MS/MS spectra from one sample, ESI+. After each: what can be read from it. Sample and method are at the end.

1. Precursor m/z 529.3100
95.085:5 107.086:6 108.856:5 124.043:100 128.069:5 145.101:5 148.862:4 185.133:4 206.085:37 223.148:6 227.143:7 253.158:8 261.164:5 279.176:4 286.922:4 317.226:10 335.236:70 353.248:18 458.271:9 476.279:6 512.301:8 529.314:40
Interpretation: Fragments with one fitting formula: 145.101 C11H13+, 107.086 C8H11+, 95.085 C7H11+. Eluted at 3.7 min.

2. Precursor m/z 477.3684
65.040:4 70.888:3 72.081:23[C4H10N+] 109.102:5[C8H13+] 121.101:6[C9H13+] 126.022:4 126.091:9[C7H12NO+] 138.075:4 145.101:5[C11H13+] 161.130:4 173.132:4[C13H17+] 189.073:4 237.726:4 243.172:5 281.084:5 335.235:7 369.682:4 459.356:4 460.342:26[C28H46NO4+ (loss of NH3)] 477.369:100[C28H49N2O4+ precursor]
Interpretation: Best ion formula, uncertain: C28H49N2O4+. Eluted at 3.8 min.

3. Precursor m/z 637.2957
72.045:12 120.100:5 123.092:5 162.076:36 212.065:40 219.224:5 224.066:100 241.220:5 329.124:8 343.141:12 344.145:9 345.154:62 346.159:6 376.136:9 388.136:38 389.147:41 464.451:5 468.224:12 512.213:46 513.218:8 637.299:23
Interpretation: Fragments with one fitting formula: 123.092 C7H11N2+, 72.045 C3H6NO+. Eluted at 3.8 min.

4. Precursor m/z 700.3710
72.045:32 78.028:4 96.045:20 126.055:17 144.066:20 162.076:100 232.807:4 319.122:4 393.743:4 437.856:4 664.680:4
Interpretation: Fragments with one fitting formula: 144.066 C6H10NO3+, 126.055 C6H8NO2+, 96.045 C5H6NO+, 72.045 C3H6NO+. Formula candidates: C35H58NO11S+ (75% of fragment height). Eluted at 3.9 min.

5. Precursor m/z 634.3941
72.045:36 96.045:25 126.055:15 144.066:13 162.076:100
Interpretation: Fragments with one fitting formula: 144.066 C6H10NO3+, 126.055 C6H8NO2+, 96.045 C5H6NO+, 72.045 C3H6NO+. Formula candidates: C35H56NO9+ (96% of fragment height). Eluted at 3.9 min.

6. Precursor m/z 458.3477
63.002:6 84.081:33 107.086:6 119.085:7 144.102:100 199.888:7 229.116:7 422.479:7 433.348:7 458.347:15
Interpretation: Fragments with one fitting formula: 144.102 C7H14NO2+, 119.085 C9H11+, 107.086 C8H11+, 84.081 C5H10N+. Often a marker: 84.081 (lysine or pipecolate immonium); isomers are possible. Formula candidates: C25H48NO6+ (62% of fragment height). Eluted at 4.1 min.

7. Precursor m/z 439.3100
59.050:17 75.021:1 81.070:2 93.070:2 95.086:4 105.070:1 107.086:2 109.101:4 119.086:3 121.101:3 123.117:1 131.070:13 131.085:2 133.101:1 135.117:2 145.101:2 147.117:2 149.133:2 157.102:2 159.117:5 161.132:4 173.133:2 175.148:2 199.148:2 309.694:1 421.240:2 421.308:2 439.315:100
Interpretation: Fragments with one fitting formula: 173.133 C13H17+, 161.132 C12H17+, 159.117 C12H15+, 157.102 C12H13+, 149.133 C11H17+, 147.117 C11H15+, 145.101 C11H13+, 135.117 C10H15+, 133.101 C10H13+, 131.085 C10H11+, 131.070 C6H11O3+, 123.117 C9H15+, 121.101 C9H13+, 119.086 C9H11+, 109.101 C8H13+, 107.086 C8H11+, 105.070 C8H9+, 95.086 C7H11+, 93.070 C7H9+, 81.070 C6H9+, 59.050 C3H7O+. Eluted at 4.2 min.

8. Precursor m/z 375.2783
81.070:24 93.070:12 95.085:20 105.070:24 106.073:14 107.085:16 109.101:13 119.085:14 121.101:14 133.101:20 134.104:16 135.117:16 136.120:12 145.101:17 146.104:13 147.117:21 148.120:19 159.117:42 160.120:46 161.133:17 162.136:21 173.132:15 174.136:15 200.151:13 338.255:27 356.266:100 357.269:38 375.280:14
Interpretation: Fragments with one fitting formula: 173.132 C13H17+, 159.117 C12H15+, 147.117 C11H15+, 145.101 C11H13+, 135.117 C10H15+, 133.101 C10H13+, 121.101 C9H13+, 119.085 C9H11+, 109.101 C8H13+, 107.085 C8H11+, 105.070 C8H9+, 95.085 C7H11+, 93.070 C7H9+, 81.070 C6H9+. Eluted at 4.7 min.

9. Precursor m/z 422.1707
67.055:20[C5H7+] 70.066:17[C4H8N+] 72.045:5[C3H6NO+] 72.081:16[C4H10N+] 81.070:19[C6H9+] 93.070:6[C7H9+] 95.085:16[C7H11+] 109.101:15[C8H13+] 114.091:100[C6H12NO+] 115.087:6[C5H11N2O+] 115.095:16 119.085:6[C9H11+] 131.118:38[C6H15N2O+] 133.101:7[C10H13+] 147.081:8[C10H11O+] 157.099:6 203.180:6 227.178:6 245.190:6 255.174:20 263.081:36[C16H11N2O2+] 273.184:6 281.092:27[C16H13N2O3+] 309.086:28[C17H13N2O4+] 344.258:14 403.296:79 404.300:30 422.173:13[C23H24N3O5+ precursor]
Interpretation: Best ion formula, uncertain: C23H24N3O5+. This scan alone may not settle the call. Eluted at 5.2 min.

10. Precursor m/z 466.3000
75.027:100[C3H7S+] 81.070:10[C6H9+] 92.053:32[C3H10NS+] 93.070:3 95.086:14[C7H11+] 107.085:3 121.101:5[C9H13+] 126.022:34[C2H8NO3S+] 133.101:4[C10H13+] 135.117:14[C10H15+] 147.117:4[C11H15+] 149.133:5[C11H17+] 151.113:3 159.117:5[C12H15+] 161.133:4 173.133:4 175.149:7[C13H19+] 187.148:3 189.164:3 201.164:5[C15H21+] 211.148:3 215.180:4 321.255:4 323.274:8[C24H35+] 339.267:4[C24H35O+] 341.285:11[C24H37O+] 430.314:16 466.294:19[C26H44NO4S+ precursor]
Interpretation: Best ion formula, uncertain: C26H44NO4S+. Eluted at 5.3 min.

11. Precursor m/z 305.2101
67.055:6[C5H7+] 90.977:10 95.086:6[C7H11+] 101.970:5 123.044:100[C7H7O2+] 180.102:11 240.020:5 305.210:22[C19H29O3+ precursor]
Interpretation: Best ion formula, uncertain: C19H29O3+. Eluted at 5.7 min.

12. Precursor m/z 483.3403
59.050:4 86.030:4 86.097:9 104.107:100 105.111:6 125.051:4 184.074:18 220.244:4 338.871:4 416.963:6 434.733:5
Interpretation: Fragments with one fitting formula: 104.107 C5H14NO+, 86.097 C5H12N+. Often a marker: 104.107 (choline); isomers are possible. Eluted at 6.4 min.

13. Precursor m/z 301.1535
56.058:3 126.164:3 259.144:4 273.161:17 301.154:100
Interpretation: Best ion formula, uncertain: C17H21N2O3+. This scan alone may not settle the call. Eluted at 6.6 min.

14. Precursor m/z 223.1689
57.071:8[C4H9+] 67.055:16[C5H7+] 69.070:11[C5H9+] 79.054:11[C6H7+] 81.070:34[C6H9+] 93.070:37[C7H9+] 95.086:91[C7H11+] 107.086:54[C8H11+] 109.101:88[C8H13+] 115.893:8 119.049:9[C8H7O+] 121.101:15[C9H13+] 123.117:12[C9H15+] 131.086:10 145.101:16[C11H13+ (loss of C3H10O2)] 149.023:100 149.096:11[C10H13O+ (loss of C4H10O)] 153.960:13 155.975:34 161.132:9[C12H17+ (loss of C2H6O2)] 163.148:46[C12H19+ (loss of C2H4O2)] 167.107:12[C10H15O2+ (loss of C4H8)] 177.957:15 187.148:43[C14H19+ (loss of 2 H2O)] 199.027:8 200.972:16 205.159:38[C14H21O+ (loss of H2O)] 223.169:32[C14H23O2+ precursor]
Interpretation: The ion is C14H23O2+. Eluted at 6.7 min.
Ranked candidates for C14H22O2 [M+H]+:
  CC12CCC3CCCCC3(C)C1CC(=O)O2 (0.12)
  13-ethyl-1-oxacyclotrideca-6,9-dien-2-one, CCC1CCC=CCC=CCCCC(=O)O1 (0.06)
  2,6,6-trimethyl-8-oxatricyclo[5.4.1.01,5]dodecan-9-one, CC1CCC2C(C)(C)C3CC12CCC(=O)O3 (0.05)
  something else (0.77)

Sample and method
Sample origin: Rattus norvegicus
Mass spectrometer: Q Exactive
Preparation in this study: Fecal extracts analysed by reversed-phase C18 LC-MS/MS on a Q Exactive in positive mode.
Treatment: control diet
Material: feces
Study: ONR Primary - Rat - fecal
